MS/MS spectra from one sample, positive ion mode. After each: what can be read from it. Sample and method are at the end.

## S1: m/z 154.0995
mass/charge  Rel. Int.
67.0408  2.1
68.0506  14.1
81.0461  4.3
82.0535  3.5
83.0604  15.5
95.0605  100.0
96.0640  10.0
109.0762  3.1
C7H12N3O+; most likely C7H11N3O as [M+H]+. No structure assigned. Confidence 0.86. Eluted at 15 s.
Chance of each structure for C7H11N3O [M+H]+: N-[2-(1H-imidazol-2-yl)ethyl]acetamide, CC(=O)NCCc1ncc[nH]1 0.11 | N-Acetylhistamine, CC(=O)NCCc1c[nH]cn1 0.08 | other 0.81
Peaks: 68.0506 C4H6N+ (C3H6N2O lost) | 81.0461 C4H5N2+ (C3H7NO lost) | 83.0604 C4H7N2+ (C3H5NO lost) | 95.0605 C5H7N2+ (C2H5NO lost)

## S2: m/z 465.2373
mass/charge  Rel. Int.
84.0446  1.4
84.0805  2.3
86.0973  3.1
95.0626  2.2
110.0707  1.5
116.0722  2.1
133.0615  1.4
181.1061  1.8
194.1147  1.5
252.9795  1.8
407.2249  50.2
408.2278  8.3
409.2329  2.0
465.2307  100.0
Ion formula probably C25H34N2NaO5+. Another ion of the same compound would help confirm this. Confidence 0.52. Eluted at 202 s.
Peaks: 84.0805 C5H10N+ | 86.0973 C5H12N+ | 407.2249 C23H32N2NaO3+ (C2H2O2 lost) | 465.2307 C25H34N2NaO5+ (precursor)

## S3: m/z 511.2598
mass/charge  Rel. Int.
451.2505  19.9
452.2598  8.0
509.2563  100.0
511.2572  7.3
Ion formula probably C21H44KO11+. Another ion of the same compound would help confirm this. Some main peaks are unassigned, so the spectrum may be mixed. Eluted at 207 s.

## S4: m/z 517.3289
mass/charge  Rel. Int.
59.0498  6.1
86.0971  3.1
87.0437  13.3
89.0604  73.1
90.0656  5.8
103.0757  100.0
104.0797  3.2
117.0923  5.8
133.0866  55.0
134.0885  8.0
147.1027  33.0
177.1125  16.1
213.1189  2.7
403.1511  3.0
[M+H]+ of C23H48O12; best candidate, uncertain: COCCOCCOCCOCCOCCOCCOCCOCCOCCOCCOCCO. Likely class: Organooxygen compounds. Confidence 0.69. Eluted at 211 s.
Chance of each structure for C23H48O12 [M+H]+: COCCOCCOCCOCCOCCOCCOCCOCCOCCOCCOCCO 0.69 | other 0.31
Peaks: 59.0498 C3H7O+ | 87.0437 C4H7O2+ | 89.0604 C4H9O2+ | 103.0757 C5H11O2+ | 133.0866 C6H13O3+ | 147.1027 C7H15O3+ | 177.1125 C8H17O4+

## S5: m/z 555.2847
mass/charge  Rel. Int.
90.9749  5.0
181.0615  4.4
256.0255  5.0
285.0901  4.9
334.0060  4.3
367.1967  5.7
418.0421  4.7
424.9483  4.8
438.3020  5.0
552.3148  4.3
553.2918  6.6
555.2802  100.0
Ion formula probably C23H48KO12+. Another ion of the same compound would help confirm this. Eluted at 211 s.

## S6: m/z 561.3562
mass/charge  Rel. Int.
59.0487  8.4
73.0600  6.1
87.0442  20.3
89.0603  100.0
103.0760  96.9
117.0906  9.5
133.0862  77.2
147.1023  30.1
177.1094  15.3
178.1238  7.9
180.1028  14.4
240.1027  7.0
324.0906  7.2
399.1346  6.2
[M+H]+ of C25H52O13; best candidate, uncertain: COCCOCCOCCOCCOCCOCCOCCOCCOCCOCCOCCOCCO. Likely class: Organooxygen compounds. Confidence 0.62. Eluted at 216 s.
Chance of each structure for C25H52O13 [M+H]+: COCCOCCOCCOCCOCCOCCOCCOCCOCCOCCOCCOCCO 0.62 | other 0.38
Peaks: 59.0487 C3H7O+ | 87.0442 C4H7O2+ | 89.0603 C4H9O2+ | 103.0760 C5H11O2+ | 117.0906 C6H13O2+ | 133.0862 C6H13O3+ | 147.1023 C7H15O3+ | 177.1094 C8H17O4+

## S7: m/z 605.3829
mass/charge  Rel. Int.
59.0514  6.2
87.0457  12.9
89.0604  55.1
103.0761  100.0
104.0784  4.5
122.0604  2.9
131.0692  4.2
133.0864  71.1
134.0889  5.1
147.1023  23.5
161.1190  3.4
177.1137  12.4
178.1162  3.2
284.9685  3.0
[M+H]+ of C27H56O14; best candidate, uncertain: COCCOCCOCCOCCOCCOCCOCCOCCOCCOCCOCCOCCOCCO. Likely class: Organooxygen compounds. Confidence 0.60. Eluted at 221 s.
Chance of each structure for C27H56O14 [M+H]+: COCCOCCOCCOCCOCCOCCOCCOCCOCCOCCOCCOCCOCCO 0.60 | other 0.40
Peaks: 89.0604 C4H9O2+ | 103.0761 C5H11O2+ | 131.0692 C6H11O3+ | 133.0864 C6H13O3+ | 147.1023 C7H15O3+

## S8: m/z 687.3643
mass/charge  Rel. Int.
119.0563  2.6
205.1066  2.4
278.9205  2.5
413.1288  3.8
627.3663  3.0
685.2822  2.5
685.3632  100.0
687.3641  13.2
Ion formula probably C34H48N8NaO6+. Another ion of the same compound would help confirm this. Some main peaks are unassigned, so the spectrum may be mixed. Eluted at 227 s.

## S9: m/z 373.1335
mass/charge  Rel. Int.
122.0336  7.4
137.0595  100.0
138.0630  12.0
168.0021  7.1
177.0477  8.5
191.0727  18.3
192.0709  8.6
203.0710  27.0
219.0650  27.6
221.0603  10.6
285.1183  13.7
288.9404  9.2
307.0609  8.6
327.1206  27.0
Ion formula probably C20H21O7+. This scan alone may not settle the call. Confidence 0.67. Eluted at 228 s.
Peaks: 137.0595 C8H9O2+ | 203.0710 C12H11O3+ | 219.0650 C12H11O4+ | 221.0603 C15H9O2+ | 307.0609 C18H11O5+ (C2H10O2 lost) | 327.1206 C19H19O5+ (CH2O2 lost)

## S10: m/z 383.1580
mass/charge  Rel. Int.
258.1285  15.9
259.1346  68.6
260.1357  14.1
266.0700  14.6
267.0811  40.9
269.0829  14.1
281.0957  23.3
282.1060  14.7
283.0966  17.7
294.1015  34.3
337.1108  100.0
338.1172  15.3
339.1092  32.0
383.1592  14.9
C22H24ClN2O2+; most likely C22H23ClN2O2 as [M+H]+. No structure assigned. Likely class: Benzazepines. This scan alone may not settle the call. Confidence 0.84. Eluted at 294 s.
Peaks: 258.1285 C19H16N+ | 266.0700 C17H13ClN+ | 269.0829 C16H14ClN2+ | 282.1060 C18H17ClN+ | 283.0966 C17H16ClN2+ | 294.1015 C19H17ClN+ (C3H7NO2 lost) | 337.1108 C20H18ClN2O+ (C2H6O lost) | 339.1092 C21H20ClO2+ (CH4N2 lost)

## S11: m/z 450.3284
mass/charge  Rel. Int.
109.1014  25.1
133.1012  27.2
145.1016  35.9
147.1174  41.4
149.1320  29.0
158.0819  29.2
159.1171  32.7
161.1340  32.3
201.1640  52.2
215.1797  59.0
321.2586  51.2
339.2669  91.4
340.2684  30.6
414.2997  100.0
Likely Glycoursodeoxycholic acid, CC(CCC(=O)NCC(=O)O)C1CCC2C3C(O)CC4CC(O)CCC4(C)C3CCC12C (C26H43NO5, [M+H]+). Likely class: Steroids and steroid derivatives. Confidence 0.82. Eluted at 319 s.
Chance of each structure for C26H43NO5 [M+H]+: Glycoursodeoxycholic acid, CC(CCC(=O)NCC(=O)O)C1CCC2C3C(O)CC4CC(O)CCC4(C)C3CCC12C 0.82 | glycodeoxycholic acid, CC(CCC(=O)NCC(=O)O)C1CCC2C3CCC4CC(O)CCC4(C)C3CC(O)C12C 0.03 | other 0.15
Peaks: 109.1014 C8H13+ | 133.1012 C10H13+ | 145.1016 C11H13+ | 147.1174 C11H15+ | 149.1320 C11H17+ | 158.0819 C7H12NO3+ (piece *C(C)CCC(=O)NCC(=O)O) | 159.1171 C12H15+ | 201.1640 C15H21+ | 215.1797 C16H23+ | 339.2669 C24H35O+ | 414.2997 C26H40NO3+ (2 H2O lost)

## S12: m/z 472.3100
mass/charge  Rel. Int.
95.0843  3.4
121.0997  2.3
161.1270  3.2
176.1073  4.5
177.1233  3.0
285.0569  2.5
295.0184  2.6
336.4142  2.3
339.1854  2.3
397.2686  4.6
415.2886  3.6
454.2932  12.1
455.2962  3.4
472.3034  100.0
Likely Glycoursodeoxycholic acid, CC(CCC(=O)NCC(=O)O)C1CCC2C3C(O)CC4CC(O)CCC4(C)C3CCC12C or a close isomer (C26H43NO5, [M+Na]+). Likely class: Steroids and steroid derivatives. This scan alone may not settle the call. Confidence 0.74. Eluted at 319 s.
Chance of each structure for C26H43NO5 [M+Na]+: Glycohyodeoxycholic acid, CC(CCC(=O)NCC(=O)O)C1CCC2C3CC(O)C4CC(O)CCC4(C)C3CCC12C 0.07 | Glycoursodeoxycholic acid, CC(CCC(=O)NCC(=O)O)C1CCC2C3C(O)CC4CC(O)CCC4(C)C3CCC12C 0.03 | other 0.90
Peaks: 176.1073 C11H14NO+ | 177.1233 C10H18NaO+ | 397.2686 C24H38NaO3+ (C2H5NO2 lost) | 454.2932 C26H41NNaO4+ (H2O lost) | 472.3034 C26H43NNaO5+ (precursor)

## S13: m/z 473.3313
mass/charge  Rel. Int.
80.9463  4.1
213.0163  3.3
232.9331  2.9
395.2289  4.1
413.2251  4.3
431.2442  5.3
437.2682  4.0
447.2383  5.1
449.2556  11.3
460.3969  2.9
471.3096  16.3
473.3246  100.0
Ion formula probably C27H46NaO5+. This scan alone may not settle the call. Eluted at 365 s.

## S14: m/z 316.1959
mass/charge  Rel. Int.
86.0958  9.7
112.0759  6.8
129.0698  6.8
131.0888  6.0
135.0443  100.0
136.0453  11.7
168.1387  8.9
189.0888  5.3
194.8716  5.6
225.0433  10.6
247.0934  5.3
Ion formula probably C19H26NO3+. This scan alone may not settle the call. Confidence 0.55. Eluted at 369 s.
Peaks: 86.0958 C5H12N+ | 112.0759 C6H10NO+ | 129.0698 C10H9+ | 135.0443 C8H7O2+ | 168.1387 C10H18NO+ | 189.0888 C12H13O2+

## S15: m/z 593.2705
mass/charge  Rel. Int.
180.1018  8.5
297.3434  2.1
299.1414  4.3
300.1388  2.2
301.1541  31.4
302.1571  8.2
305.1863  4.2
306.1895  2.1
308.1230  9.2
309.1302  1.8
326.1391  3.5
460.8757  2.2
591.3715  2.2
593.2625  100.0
Ion formula probably C34H38N2NaO6+. Confidence 0.54. Eluted at 400 s.
Chance of each structure: Piperine, O=C(C=CC=Cc1ccc2c(c1)OCO2)N1CCCCC1 as [2M+Na]+ 0.18 | Pipercyclobutanamide A(rel), O=C(C=CC1C(C=Cc2ccc3c(c2)OCO3)C(C(=O)N2CCCCC2)C1c1ccc2c(c1)OCO2)N1CCCCC1 as [M+Na]+ 0.03 | other 0.79
Peaks: 180.1018 C10H14NO2+ | 306.1895 C14H28NO6+ | 326.1391 C19H20NO4+ | 593.2625 C34H38N2NaO6+ (precursor)

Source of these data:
Source: Homo sapiens
Mass spectrometer: maXis
Preparation in this study: Fecal extracts analysed by C18 reversed-phase UHPLC coupled to a high-resolution Q-Exactive mass spectrometer.
Clinical group: healthy
Material: feces
Title: IBD Severity Part 2 Human Samples
